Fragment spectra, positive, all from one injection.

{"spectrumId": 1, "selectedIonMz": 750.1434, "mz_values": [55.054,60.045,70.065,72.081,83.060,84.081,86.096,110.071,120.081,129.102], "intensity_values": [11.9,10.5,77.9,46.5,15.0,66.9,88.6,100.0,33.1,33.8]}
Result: Low-mass fragments fit 129.102 C6H13N2O+, 120.081 C8H10N+, 110.071 C5H8N3+, 86.096 C5H12N+, 84.081 C5H10N+, 83.060 C4H7N2+, 72.081 C4H10N+, 70.065 C4H8N+, 60.045 C2H6NO+, 55.054 C4H7+. Retention time: 4.8 min.

{"spectrumId": 2, "selectedIonMz": 236.1493, "mz_values": [56.050,74.060,87.044,104.070,105.073,105.091,107.052,133.105,135.084,171.120], "intensity_values": [42.3,6.4,5.9,100.0,21.1,5.7,8.8,16.8,8.0,12.7], "ann": ["","","C4H7O2+","","","C5H13O2+","","","",""]}
Result: The ion is C10H22NO5+. A better scan would help confirm this. Confidence 0.97. Retention time: 4.3 min.

{"spectrumId": 3, "selectedIonMz": 123.0553, "mz_values": [67.054,80.049,81.070,95.049,95.060,95.086,96.044,106.073,111.055,123.055], "intensity_values": [6.6,9.9,9.3,3.6,2.2,5.2,27.8,6.9,3.9,100.0], "ann": ["C5H7+ (loss of CN2O)","C5H6N+ (loss of HNCO)","","","C5H7N2+ (loss of CO)","","C5H6NO+ (loss of HCN)","","","C6H7N2O+ (precursor)"]}
Result: Likely Nicotinamide, NC(=O)c1cccnc1 (C6H6N2O, [M+H]+). Class: Pyridines and derivatives. Confidence 0.86. Retention time: 3.1 min.
Candidates for C6H6N2O [M+H]+, with the chance of each: 86% Nicotinamide, NC(=O)c1cccnc1; 5% Isonicotinamide, NC(=O)c1ccncc1; 9% none of these

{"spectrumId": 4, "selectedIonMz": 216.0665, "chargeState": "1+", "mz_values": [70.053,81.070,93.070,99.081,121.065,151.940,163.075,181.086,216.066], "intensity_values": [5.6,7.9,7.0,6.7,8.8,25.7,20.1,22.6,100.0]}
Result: Low-mass fragments fit 121.065 C8H9O+. Retention time: 4.1 min.

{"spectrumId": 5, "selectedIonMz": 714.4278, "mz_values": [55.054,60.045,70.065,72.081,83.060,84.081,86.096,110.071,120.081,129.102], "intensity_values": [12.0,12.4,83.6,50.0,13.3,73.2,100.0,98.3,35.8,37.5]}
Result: Candidate ion formulas, none certain: C34H60N5O11+ (score 0.44, explains 95%). Low-mass fragments fit 129.102 C6H13N2O+, 120.081 C8H10N+, 110.071 C5H8N3+, 86.096 C5H12N+, 84.081 C5H10N+, 83.060 C4H7N2+, 72.081 C4H10N+, 70.065 C4H8N+, 60.045 C2H6NO+, 55.054 C4H7+. Retention time: 4.8 min.

{"spectrumId": 6, "selectedIonMz": 150.0914, "chargeState": "1+", "mz_values": [72.044,87.054,95.049,105.033,105.070,130.827,132.044,150.091], "intensity_values": [25.4,5.5,13.0,100.0,24.1,5.5,6.1,80.3], "ann": ["C3H6NO+ (loss of C6H6)","","C6H7O+ (loss of C3H5N)","C7H5O+ (loss of C2H7N)","C8H9+ (loss of CH3NO)","","","C9H12NO+ (precursor)"]}
Result: Tentatively N,N-dimethylbenzamide, CN(C)C(=O)c1ccccc1 (C9H11NO, [M+H]+). Confidence 0.51. Retention time: 4.4 min.
Candidates for C9H11NO [M+H]+, with the chance of each: 51% N,N-dimethylbenzamide, CN(C)C(=O)c1ccccc1; 49% none of these

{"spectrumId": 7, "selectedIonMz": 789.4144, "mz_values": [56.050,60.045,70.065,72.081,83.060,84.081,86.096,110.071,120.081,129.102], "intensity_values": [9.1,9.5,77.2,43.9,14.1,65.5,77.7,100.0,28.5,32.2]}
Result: Low-mass fragments fit 129.102 C6H13N2O+, 120.081 C8H10N+, 110.071 C5H8N3+, 86.096 C5H12N+, 84.081 C5H10N+, 83.060 C4H7N2+, 72.081 C4H10N+, 70.065 C4H8N+, 60.045 C2H6NO+, 56.050 C3H6N+. Retention time: 4.8 min.

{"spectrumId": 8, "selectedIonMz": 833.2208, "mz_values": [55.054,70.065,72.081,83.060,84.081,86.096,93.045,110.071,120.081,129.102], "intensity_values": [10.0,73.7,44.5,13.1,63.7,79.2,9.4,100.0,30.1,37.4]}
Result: Low-mass fragments fit 129.102 C6H13N2O+, 120.081 C8H10N+, 110.071 C5H8N3+, 93.045 C5H5N2+, 86.096 C5H12N+, 84.081 C5H10N+, 83.060 C4H7N2+, 72.081 C4H10N+, 70.065 C4H8N+, 55.054 C4H7+. Retention time: 4.8 min.

{"spectrumId": 9, "selectedIonMz": 245.1856, "chargeState": "1+", "mz_values": [50.052,55.054,70.065,83.085,100.112,114.092,120.081,209.165,245.186], "intensity_values": [4.2,17.3,7.3,11.7,100.0,5.5,5.0,10.7,73.7], "ann": ["","C4H7+","C4H8N+","C6H11+","C6H14N+","C6H12NO+","C8H10N+","C12H21N2O+ (loss of 2 H2O)","C12H25N2O3+ (precursor)"]}
Result: C12H25N2O3+; most likely C12H24N2O3 as [M+H]+. No structure assigned. Confidence 0.84. Retention time: 2.8 min.
Candidates for C12H24N2O3 [M+H]+, with the chance of each: 20% 6-(6-aminohexylamino)-6-oxohexanoic acid, NCCCCCCNC(=O)CCCCC(=O)O (in silico); 80% none of these

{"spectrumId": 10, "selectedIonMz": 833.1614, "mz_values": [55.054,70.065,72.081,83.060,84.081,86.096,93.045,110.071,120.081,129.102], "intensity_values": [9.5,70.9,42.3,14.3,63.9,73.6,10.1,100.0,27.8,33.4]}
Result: Low-mass fragments fit 129.102 C6H13N2O+, 120.081 C8H10N+, 110.071 C5H8N3+, 93.045 C5H5N2+, 86.096 C5H12N+, 84.081 C5H10N+, 83.060 C4H7N2+, 72.081 C4H10N+, 70.065 C4H8N+, 55.054 C4H7+. Retention time: 4.8 min.

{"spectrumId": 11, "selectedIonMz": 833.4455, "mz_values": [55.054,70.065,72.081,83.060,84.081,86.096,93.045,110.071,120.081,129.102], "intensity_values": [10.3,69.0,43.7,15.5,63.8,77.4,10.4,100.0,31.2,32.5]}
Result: Low-mass fragments fit 129.102 C6H13N2O+, 120.081 C8H10N+, 110.071 C5H8N3+, 93.045 C5H5N2+, 86.096 C5H12N+, 84.081 C5H10N+, 83.060 C4H7N2+, 72.081 C4H10N+, 70.065 C4H8N+, 55.054 C4H7+. Retention time: 4.8 min.

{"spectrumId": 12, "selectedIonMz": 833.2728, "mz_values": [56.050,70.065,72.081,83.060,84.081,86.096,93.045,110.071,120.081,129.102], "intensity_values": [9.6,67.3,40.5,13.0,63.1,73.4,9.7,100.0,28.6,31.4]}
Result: Low-mass fragments fit 129.102 C6H13N2O+, 120.081 C8H10N+, 110.071 C5H8N3+, 93.045 C5H5N2+, 86.096 C5H12N+, 84.081 C5H10N+, 83.060 C4H7N2+, 72.081 C4H10N+, 70.065 C4H8N+, 56.050 C3H6N+. Retention time: 4.8 min.

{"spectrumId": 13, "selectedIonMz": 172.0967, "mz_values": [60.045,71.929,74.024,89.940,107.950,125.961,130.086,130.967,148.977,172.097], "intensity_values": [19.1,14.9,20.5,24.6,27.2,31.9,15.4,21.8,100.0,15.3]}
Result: Tentative composition C8H14NO3+. Much of the strong signal is not assigned to this ion. Retention time: 3.1 min.

{"spectrumId": 14, "selectedIonMz": 224.0409, "mz_values": [58.065,60.081,79.054,88.022,93.070,95.049,119.049,121.065,134.027,165.055], "intensity_values": [20.8,12.5,36.6,14.3,100.0,11.5,9.5,36.2,18.6,50.5], "ann": ["C3H8N+","C3H10N+","C6H7+","C3H6NS+","C7H9+","C6H7O+","","","C4H8NO2S+ (loss of C3H6OS)",""]}
Result: C7H14NO3S2+; most likely C7H13NO3S2 as [M+H]+. No structure assigned. Class: Carboxylic acids and derivatives. A better scan would help confirm this. Confidence 0.88. Retention time: 3.7 min.
Candidates for C7H13NO3S2 [M+H]+, with the chance of each: 33% 2-acetamido-3-(methylsulfanylmethylsulfanyl)propanoic acid, CSCSCC(NC(C)=O)C(=O)O; 4% 2-acetamido-4-(methyldisulfanyl)butanoic acid, CSSCCC(NC(C)=O)C(=O)O; 63% none of these

{"spectrumId": 15, "selectedIonMz": 322.2223, "chargeState": "1+", "mz_values": [81.070,109.065,111.044,127.075,137.060,155.070,164.928,173.081,241.142,259.154], "intensity_values": [14.2,15.4,13.8,10.0,52.1,15.6,5.8,100.0,20.3,52.5], "ann": ["C6H9+","C7H9O+","C6H7O2+","C7H11O2+","C8H9O2+","C8H11O3+","","C8H13O4+","","C13H23O5+ (loss of C2H9NO)"]}
Result: C15H32NO6+; most likely C15H28O6 as [M+NH4]+. No structure assigned. Confidence 0.82. Retention time: 4.4 min.

{"spectrumId": 16, "selectedIonMz": 253.1204, "chargeState": "1+", "mz_values": [69.070,93.070,97.065,98.984,121.065,139.076,167.047,217.122,235.133,253.120], "intensity_values": [44.2,9.2,5.4,68.7,10.5,9.6,100.0,6.0,11.9,12.2], "ann": ["C5H9+","C7H9+","C6H9O+","H4O4P+","C8H9O+","C8H11O2+","C5H12O4P+ (loss of C5H10O)","","","C10H22O5P+ (precursor)"]}
Result: Tentative composition C10H22O5P+. Confidence 0.71. Retention time: 4.7 min.
Candidates for C10H21O5P [M+H]+, with the chance of each: 14% CC(C)(CO)COP1(=O)OCC(C)(C)CO1 (in silico); 7% CCC(OP1(=O)OCC(C)(C)CO1)C(C)O; 79% none of these

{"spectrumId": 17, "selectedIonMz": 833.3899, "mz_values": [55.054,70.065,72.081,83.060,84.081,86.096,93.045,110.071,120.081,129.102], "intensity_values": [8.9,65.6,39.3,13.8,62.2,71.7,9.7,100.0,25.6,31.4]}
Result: Low-mass fragments fit 129.102 C6H13N2O+, 120.081 C8H10N+, 110.071 C5H8N3+, 93.045 C5H5N2+, 86.096 C5H12N+, 84.081 C5H10N+, 83.060 C4H7N2+, 72.081 C4H10N+, 70.065 C4H8N+, 55.054 C4H7+. Retention time: 4.8 min.

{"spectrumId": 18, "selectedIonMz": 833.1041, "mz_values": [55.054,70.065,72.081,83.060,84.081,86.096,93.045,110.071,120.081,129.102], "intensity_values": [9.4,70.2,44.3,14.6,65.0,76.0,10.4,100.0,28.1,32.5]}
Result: Low-mass fragments fit 129.102 C6H13N2O+, 120.081 C8H10N+, 110.071 C5H8N3+, 93.045 C5H5N2+, 86.096 C5H12N+, 84.081 C5H10N+, 83.060 C4H7N2+, 72.081 C4H10N+, 70.065 C4H8N+, 55.054 C4H7+. Retention time: 4.8 min.

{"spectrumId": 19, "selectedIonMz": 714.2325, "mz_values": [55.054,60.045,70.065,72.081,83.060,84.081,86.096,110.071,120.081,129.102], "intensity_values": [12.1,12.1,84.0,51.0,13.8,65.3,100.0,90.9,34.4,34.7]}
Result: Low-mass fragments fit 129.102 C6H13N2O+, 120.081 C8H10N+, 110.071 C5H8N3+, 86.096 C5H12N+, 84.081 C5H10N+, 83.060 C4H7N2+, 72.081 C4H10N+, 70.065 C4H8N+, 60.045 C2H6NO+, 55.054 C4H7+. Retention time: 4.8 min.

{"spectrumId": 20, "selectedIonMz": 167.1068, "chargeState": "1+", "mz_values": [57.034,79.054,84.960,91.054,93.070,107.085,121.101,125.096,149.096,167.106], "intensity_values": [42.1,31.6,82.6,21.3,79.9,65.5,43.3,73.9,56.4,100.0], "ann": ["C3H5O+","C6H7+ (loss of C4H8O2)","","C7H7+ (loss of C3H8O2)","C7H9+ (loss of C3H6O2)","C8H11+ (loss of C2H4O2)","C9H13+ (loss of CH2O2)","C8H13O+ (loss of C2H2O)","C10H13O+ (loss of H2O)","C10H15O2+ (precursor)"]}
Result: The ion is C10H15O2+. Confidence 1.00. Retention time: 4.7 min.

{"spectrumId": 21, "selectedIonMz": 316.1753, "chargeState": "1+", "mz_values": [60.081,79.054,81.070,85.028,93.070,99.080,129.055,151.039,165.075,203.127], "intensity_values": [9.8,5.9,100.0,8.3,5.8,85.6,8.3,5.8,17.0,8.9], "ann": ["","C6H7+","C6H9+","C4H5O2+","C7H9+","C6H11O+","C6H9O3+","C8H7O3+","C6H13O5+","C10H19O4+"]}
Result: C15H26NO6+; most likely C15H22O6 as [M+NH4]+. No structure assigned. Confidence 0.86. Retention time: 4.2 min.

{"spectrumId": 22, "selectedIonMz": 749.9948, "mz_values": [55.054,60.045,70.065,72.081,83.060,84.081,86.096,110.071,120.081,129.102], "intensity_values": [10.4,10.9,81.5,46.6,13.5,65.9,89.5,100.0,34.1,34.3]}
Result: Low-mass fragments fit 129.102 C6H13N2O+, 120.081 C8H10N+, 110.071 C5H8N3+, 86.096 C5H12N+, 84.081 C5H10N+, 83.060 C4H7N2+, 72.081 C4H10N+, 70.065 C4H8N+, 60.045 C2H6NO+, 55.054 C4H7+. Retention time: 4.8 min.

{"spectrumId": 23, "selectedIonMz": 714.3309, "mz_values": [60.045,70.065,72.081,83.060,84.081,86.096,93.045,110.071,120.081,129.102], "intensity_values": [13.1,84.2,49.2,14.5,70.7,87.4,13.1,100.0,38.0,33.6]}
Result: Low-mass fragments fit 129.102 C6H13N2O+, 120.081 C8H10N+, 110.071 C5H8N3+, 93.045 C5H5N2+, 86.096 C5H12N+, 84.081 C5H10N+, 83.060 C4H7N2+, 72.081 C4H10N+, 70.065 C4H8N+, 60.045 C2H6NO+. Retention time: 4.8 min.

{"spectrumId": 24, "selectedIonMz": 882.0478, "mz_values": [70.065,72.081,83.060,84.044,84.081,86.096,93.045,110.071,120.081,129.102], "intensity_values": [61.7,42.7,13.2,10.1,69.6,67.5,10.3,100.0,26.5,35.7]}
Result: Low-mass fragments fit 129.102 C6H13N2O+, 120.081 C8H10N+, 110.071 C5H8N3+, 93.045 C5H5N2+, 86.096 C5H12N+, 84.081 C5H10N+, 84.044 C4H6NO+, 83.060 C4H7N2+, 72.081 C4H10N+, 70.065 C4H8N+. Retention time: 4.8 min.

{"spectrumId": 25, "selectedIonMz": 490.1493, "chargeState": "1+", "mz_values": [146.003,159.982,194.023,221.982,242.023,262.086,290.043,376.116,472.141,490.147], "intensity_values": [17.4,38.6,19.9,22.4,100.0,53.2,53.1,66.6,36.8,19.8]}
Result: Unassigned. Retention time: 4.3 min.

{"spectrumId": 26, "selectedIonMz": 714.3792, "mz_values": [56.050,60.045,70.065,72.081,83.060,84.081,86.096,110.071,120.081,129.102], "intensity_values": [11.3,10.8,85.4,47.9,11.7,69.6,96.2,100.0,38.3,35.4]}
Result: Low-mass fragments fit 129.102 C6H13N2O+, 120.081 C8H10N+, 110.071 C5H8N3+, 86.096 C5H12N+, 84.081 C5H10N+, 83.060 C4H7N2+, 72.081 C4H10N+, 70.065 C4H8N+, 60.045 C2H6NO+, 56.050 C3H6N+. Retention time: 4.8 min.

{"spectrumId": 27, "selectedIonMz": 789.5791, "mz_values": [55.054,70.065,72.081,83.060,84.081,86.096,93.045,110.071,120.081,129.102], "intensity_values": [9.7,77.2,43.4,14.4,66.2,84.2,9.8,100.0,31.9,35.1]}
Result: Low-mass fragments fit 129.102 C6H13N2O+, 120.081 C8H10N+, 110.071 C5H8N3+, 93.045 C5H5N2+, 86.096 C5H12N+, 84.081 C5H10N+, 83.060 C4H7N2+, 72.081 C4H10N+, 70.065 C4H8N+, 55.054 C4H7+. Retention time: 4.8 min.

{"spectrumId": 28, "selectedIonMz": 310.1129, "chargeState": "1+", "mz_values": [60.045,85.028,112.039,121.028,121.065,167.034,197.044,232.080,274.092,292.102], "intensity_values": [15.6,100.0,15.3,42.9,20.0,24.1,25.8,15.7,68.0,17.3], "ann": ["C2H6NO+","C4H5O2+","C5H6NO2+","C7H5O2+","C8H9O+","C8H7O4+","C9H9O5+","","C11H16NO7+ (loss of 2 H2O)","C11H18NO8+ (loss of H2O)"]}
Result: Tentatively N-acetylneuraminate, CC(=O)NC1C(O)CC(O)(C(=O)O)OC1C(O)C(O)CO (C11H19NO9, [M+H]+). Class: Organooxygen compounds. Confidence 0.50. Retention time: 3.5 min.
Candidates for C11H19NO9 [M+H]+, with the chance of each: 50% N-acetylneuraminate, CC(=O)NC1C(O)CC(O)(C(=O)O)OC1C(O)C(O)CO; 6% Aceneuramic acid, CC(=O)NC(C(O)CC(=O)C(=O)O)C(O)C(O)C(O)CO; 44% none of these

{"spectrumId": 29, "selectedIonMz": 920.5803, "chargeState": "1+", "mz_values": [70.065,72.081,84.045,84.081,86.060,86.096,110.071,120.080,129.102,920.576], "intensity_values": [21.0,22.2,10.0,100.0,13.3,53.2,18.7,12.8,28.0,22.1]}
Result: Low-mass fragments fit 129.102 C6H13N2O+, 120.080 C8H10N+, 110.071 C5H8N3+, 86.096 C5H12N+, 86.060 C4H8NO+, 84.081 C5H10N+, 84.045 C4H6NO+, 72.081 C4H10N+, 70.065 C4H8N+. Retention time: 4.7 min.

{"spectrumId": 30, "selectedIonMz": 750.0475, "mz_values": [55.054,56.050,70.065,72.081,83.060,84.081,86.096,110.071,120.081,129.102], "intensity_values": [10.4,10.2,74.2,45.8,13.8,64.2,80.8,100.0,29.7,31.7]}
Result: Low-mass fragments fit 129.102 C6H13N2O+, 120.081 C8H10N+, 110.071 C5H8N3+, 86.096 C5H12N+, 84.081 C5H10N+, 83.060 C4H7N2+, 72.081 C4H10N+, 70.065 C4H8N+, 56.050 C3H6N+, 55.054 C4H7+. Retention time: 4.8 min.

{"spectrumId": 31, "selectedIonMz": 471.3535, "chargeState": "1+", "mz_values": [55.054,83.085,100.112,114.091,182.154,209.164,210.148,227.175,228.159,471.354], "intensity_values": [8.8,6.8,55.3,4.0,11.9,10.6,18.2,4.2,4.1,100.0], "ann": ["C4H7+","C6H11+","C6H14N+","C6H12NO+","C11H20NO+","C12H21N2O+","C12H20NO2+","C12H23N2O2+","C12H22NO3+","C24H47N4O5+ (precursor)"]}
Result: Tentatively NCCCCCCNC(=O)CCCCC(=O)NCCCCCCNC(=O)CCCCC(=O)O (C24H46N4O5, [M+H]+). Confidence 0.64. Retention time: 3.8 min.
Candidates for C24H46N4O5 [M+H]+, with the chance of each: 64% NCCCCCCNC(=O)CCCCC(=O)NCCCCCCNC(=O)CCCCC(=O)O; 36% none of these

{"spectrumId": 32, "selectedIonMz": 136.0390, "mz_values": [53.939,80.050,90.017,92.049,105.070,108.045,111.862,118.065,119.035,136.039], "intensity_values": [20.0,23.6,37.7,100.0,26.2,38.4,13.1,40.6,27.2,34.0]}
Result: The ion is C7H6NO2+. Retention time: 1.1 min.

{"spectrumId": 33, "selectedIonMz": 237.1119, "mz_values": [79.054,104.070,141.055,149.096,155.085,173.096,183.080,201.091,219.101,237.110], "intensity_values": [22.5,29.2,23.6,24.0,18.5,19.5,19.6,57.5,100.0,23.4], "ann": ["C6H7+","","C7H9O3+ (loss of C6H8O)","C10H13O+ (loss of C3H4O3)","C12H11+ (loss of CH6O4)","C12H13O+ (loss of CH2O2 + H2O)","C13H11O+ (loss of 3 H2O)","C13H13O2+ (loss of 2 H2O)","C13H15O3+ (loss of H2O)","C13H17O4+ (precursor)"]}
Result: C13H17O4+; most likely C13H16O4 as [M+H]+. No structure assigned. Confidence 0.89. Retention time: 4.6 min.

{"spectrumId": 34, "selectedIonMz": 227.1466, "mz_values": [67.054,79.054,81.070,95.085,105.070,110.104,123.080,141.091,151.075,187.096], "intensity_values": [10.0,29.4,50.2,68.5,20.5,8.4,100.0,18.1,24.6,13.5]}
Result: Candidate ion formulas, none certain: C13H23OS+ (score 0.72, explains 61%). Assuming C13H23OS+: fragments: 123.080 C8H11O+, 105.070 C8H9+, 95.085 C7H11+, 81.070 C6H9+, 79.054 C6H7+, 67.054 C5H7+. Retention time: 4.0 min.

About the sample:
Organism or sample type: Mus musculus
Acquired on: Q Exactive
Extract: 70% methanol
Material: blood serum
Data set: BAAT knockout mouse metabolome
